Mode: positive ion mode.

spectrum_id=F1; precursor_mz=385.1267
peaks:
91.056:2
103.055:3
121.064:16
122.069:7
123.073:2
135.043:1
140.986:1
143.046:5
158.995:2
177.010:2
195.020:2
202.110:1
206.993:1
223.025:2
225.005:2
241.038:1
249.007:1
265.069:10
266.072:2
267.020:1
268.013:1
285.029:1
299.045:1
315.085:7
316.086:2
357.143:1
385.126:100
Ion formula probably C19H22NaO7+. Eluted at 330 s.
Chance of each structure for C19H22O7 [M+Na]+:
- 0.10 COC(=O)C1=COC(C)C(C=O)C1CC(=O)OCCc1ccc(O)cc1
- 0.05 Ligstroside-aglycone, CC=C1C(O)OC=C(C(=O)OC)C1CC(=O)OCCc1ccc(O)cc1
- 0.04 COC(=O)CC1C(C(=O)OCCc2ccc(O)cc2)=COC(C)C1C=O
- 0.81 not listed
Peak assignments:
- 103.055 = C8H7+
- 121.064 = C8H9O+
- 135.043 = C6H8NaO2+
- 265.069 = C11H14NaO6+
- 315.085 = C15H16NaO6+
- 385.126 = C19H22NaO7+ (precursor)

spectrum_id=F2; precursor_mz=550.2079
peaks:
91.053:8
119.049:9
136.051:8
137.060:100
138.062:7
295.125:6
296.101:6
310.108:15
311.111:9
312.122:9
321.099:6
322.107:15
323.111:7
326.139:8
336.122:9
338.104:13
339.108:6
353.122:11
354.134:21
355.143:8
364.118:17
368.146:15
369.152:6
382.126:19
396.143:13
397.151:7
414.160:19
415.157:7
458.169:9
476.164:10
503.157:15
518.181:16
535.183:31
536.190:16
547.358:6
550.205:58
Neutral losses: CH4O to 518.181. Eluted at 373 s.

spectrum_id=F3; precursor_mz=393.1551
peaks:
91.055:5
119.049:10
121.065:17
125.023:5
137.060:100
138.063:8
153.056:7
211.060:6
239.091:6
Likely formula C20H24O8 ([M+H]+, ion C20H25O8+). Eluted at 327 s.
Peak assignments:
- 91.055 = C7H7+
- 119.049 = C8H7O+
- 121.065 = C8H9O+
- 125.023 = C6H5O3+
- 153.056 = C8H9O3+
- 211.060 = C10H11O5+
- 239.091 = C12H15O5+

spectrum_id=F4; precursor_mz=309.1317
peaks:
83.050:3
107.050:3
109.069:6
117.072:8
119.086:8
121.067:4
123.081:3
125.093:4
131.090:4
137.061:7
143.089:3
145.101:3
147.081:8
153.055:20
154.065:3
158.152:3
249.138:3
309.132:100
[M+Na]+ of C14H22O6; best candidate, uncertain: C=C(C)C(=O)OCCOCCOCCOC(=O)C(=C)C. Another ion of the same compound would help confirm this. Eluted at 337 s.
Peak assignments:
- 83.050 = C5H7O+
- 107.050 = C7H7O+
- 119.086 = C9H11+
- 123.081 = C8H11O+
- 125.093 = C6H14NaO+
- 145.101 = C11H13+
- 147.081 = C10H11O+
- 153.055 = C8H9O3+
- 309.132 = C14H22NaO6+ (precursor)

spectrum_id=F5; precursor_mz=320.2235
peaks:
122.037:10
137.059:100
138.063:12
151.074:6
Ion formula probably C19H30NO3+. May be an in-source fragment. Eluted at 390 s.
Peak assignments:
- 122.037 = C7H6O2+•

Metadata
Source given for the study: food metagenome
Acquired on: maXis
This injection: method: C18 reverse phase UHPLC, ESI positive, Bruker maXis impact HD; setting: solid material, frozen; extract: ethanol-water (19:1); food category: food_source_plant; material: Other_vegetables_spices_mix_NFS
Project: GFOP - Food - Beverage - Data set 1
